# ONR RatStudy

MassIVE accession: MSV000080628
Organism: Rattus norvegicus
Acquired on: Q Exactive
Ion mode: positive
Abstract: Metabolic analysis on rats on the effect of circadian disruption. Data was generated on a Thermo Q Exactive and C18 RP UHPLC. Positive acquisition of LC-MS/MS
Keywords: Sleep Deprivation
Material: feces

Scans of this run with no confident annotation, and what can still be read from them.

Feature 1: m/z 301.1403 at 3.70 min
81.0700 = 3 = C6H9+
95.0857 = 4 = C7H11+
105.0701 = 3 = C8H9+
107.0855 = 3 = C8H11+
109.1013 = 9 = C8H13+
121.1013 = 4 = C9H13+
123.1169 = 7 = C9H15+
131.0857 = 4 = C10H11+
133.0648 = 3 = C9H9O+
133.1012 = 12 = C10H13+
134.0682 = 2
135.1169 = 2 = C10H15+
143.0859 = 2 = C11H11+
145.1014 = 3 = C11H13+
147.1169 = 7 = C11H15+
159.1171 = 3 = C12H15+
171.1168 = 2 = C13H15+
173.1326 = 11 = C13H17+
185.1329 = 2 = C14H17+
193.1224 = 4 = C12H17O2+
199.1481 = 3 = C15H19+
213.1638 = 2
247.1691 = 2
254.1988 = 2
255.2107 = 11
256.2143 = 3
283.1302 = 3 = C16H20NaO3+ loss of H2O
301.1406 = 100 = C16H22NaO4+ precursor
Call: Ion C16H22NaO4+, likely [M+Na]+ of C16H22O4; structure open.
Possible structures for C16H22O4 [M+Na]+ (probability): Dibutyl phthalate, CCCCOC(=O)c1ccccc1C(=O)OCCCC 0.22; Diisobutyl phthalate, CC(C)COC(=O)c1ccccc1C(=O)OCC(C)C 0.08; Dibutyl terephthalate, CCCCOC(=O)c1ccc(C(=O)OCCCC)cc1 0.06; not listed 0.64

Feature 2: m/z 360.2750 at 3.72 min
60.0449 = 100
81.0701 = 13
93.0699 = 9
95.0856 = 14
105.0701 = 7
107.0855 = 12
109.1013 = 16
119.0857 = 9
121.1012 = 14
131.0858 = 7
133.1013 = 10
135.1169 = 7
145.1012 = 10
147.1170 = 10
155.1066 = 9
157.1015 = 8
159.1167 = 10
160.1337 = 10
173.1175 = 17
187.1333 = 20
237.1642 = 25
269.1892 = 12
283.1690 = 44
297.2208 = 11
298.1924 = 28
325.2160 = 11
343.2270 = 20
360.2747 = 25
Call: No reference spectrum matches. No confident formula. Fragments with one fitting formula: 160.1337 C8H18NO2+, 159.1167 C12H15+, 157.1015 C12H13+, 147.1170 C11H15+, 145.1012 C11H13+, 135.1169 C10H15+, 133.1013 C10H13+, 131.0858 C10H11+, 121.1012 C9H13+, 119.0857 C9H11+, 109.1013 C8H13+, 107.0855 C8H11+, 105.0701 C8H9+, 95.0856 C7H11+, 93.0699 C7H9+, 81.0701 C6H9+, 60.0449 C2H6NO+.

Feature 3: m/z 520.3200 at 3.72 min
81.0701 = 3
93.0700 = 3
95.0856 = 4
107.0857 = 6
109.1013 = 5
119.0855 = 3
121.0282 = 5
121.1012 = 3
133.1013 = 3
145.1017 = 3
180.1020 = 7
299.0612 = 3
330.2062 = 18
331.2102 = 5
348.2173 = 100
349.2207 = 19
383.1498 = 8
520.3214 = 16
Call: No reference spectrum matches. Formula candidates: C28H46N3O4S+, score 0.44. Fragments with one fitting formula: 109.1013 C8H13+, 107.0857 C8H11+.
